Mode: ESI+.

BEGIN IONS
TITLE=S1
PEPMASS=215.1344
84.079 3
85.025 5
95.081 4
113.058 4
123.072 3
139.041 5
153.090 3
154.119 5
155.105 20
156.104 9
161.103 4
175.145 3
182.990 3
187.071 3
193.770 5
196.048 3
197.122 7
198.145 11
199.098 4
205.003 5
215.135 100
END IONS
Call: Neutral losses: H2O to 197.122, 3 H2O to 161.103. tR 140 s.

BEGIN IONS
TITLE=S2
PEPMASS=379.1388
99.076 7
123.116 6 C9H15+
128.063 7
146.097 9
147.078 13
149.053 7
161.060 8 C10H9O2+
163.076 12 C10H11O2+
167.069 24 C9H11O3+
180.108 9
181.047 53 C9H9O4+ (loss of C10H14O4)
191.113 7
197.074 8
207.064 100 C11H11O4+ (loss of C8H12O4)
219.102 7 C13H15O3+ (loss of C6H8O5)
225.075 10 C11H13O5+ (loss of C8H10O3)
241.032 7 C10H9O7+ (loss of C9H14O)
261.074 7 C14H13O5+ (loss of C5H10O3)
267.125 7
269.082 9 C16H13O4+ (loss of C3H10O4)
281.136 8 C15H21O5+ (loss of C4H2O3)
283.113 13
287.083 7
290.183 7
301.110 21
305.017 7
332.117 11
333.132 18 C18H21O6+ (loss of CH2O2)
339.011 8
358.080 8
361.133 29
362.179 9
372.653 7
377.157 8
377.212 53
379.137 13 C19H23O8+ precursor
END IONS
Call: Ion formula probably C19H23O8+. tR 159 s.

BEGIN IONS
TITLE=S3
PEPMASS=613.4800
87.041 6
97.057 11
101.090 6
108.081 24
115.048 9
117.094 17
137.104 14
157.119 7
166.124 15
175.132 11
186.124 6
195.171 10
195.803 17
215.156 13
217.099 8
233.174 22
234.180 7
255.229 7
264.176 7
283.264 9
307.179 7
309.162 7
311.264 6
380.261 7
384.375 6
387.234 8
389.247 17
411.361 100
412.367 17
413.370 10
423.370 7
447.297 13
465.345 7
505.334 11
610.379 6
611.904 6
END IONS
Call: Fragments with one fitting formula: 115.048 C4H7N2O2+, 108.081 C7H10N+. tR 434 s.

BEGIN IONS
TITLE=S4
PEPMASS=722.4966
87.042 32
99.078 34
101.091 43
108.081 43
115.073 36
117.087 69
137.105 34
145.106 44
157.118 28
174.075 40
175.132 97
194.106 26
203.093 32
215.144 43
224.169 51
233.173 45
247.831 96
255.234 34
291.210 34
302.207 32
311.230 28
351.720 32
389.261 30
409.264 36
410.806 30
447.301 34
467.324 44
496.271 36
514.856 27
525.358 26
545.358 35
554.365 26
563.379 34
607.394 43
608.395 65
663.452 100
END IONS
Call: Fragments with one fitting formula: 108.081 C7H10N+, 87.042 C4H7O2+. tR 435 s.

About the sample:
Species: Homo sapiens
Instrument: maXis
Study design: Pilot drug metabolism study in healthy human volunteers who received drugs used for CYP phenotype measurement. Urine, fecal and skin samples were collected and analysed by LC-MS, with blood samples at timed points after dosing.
Clinical group: healthy
Material: skin
Project: DrugMetabolism
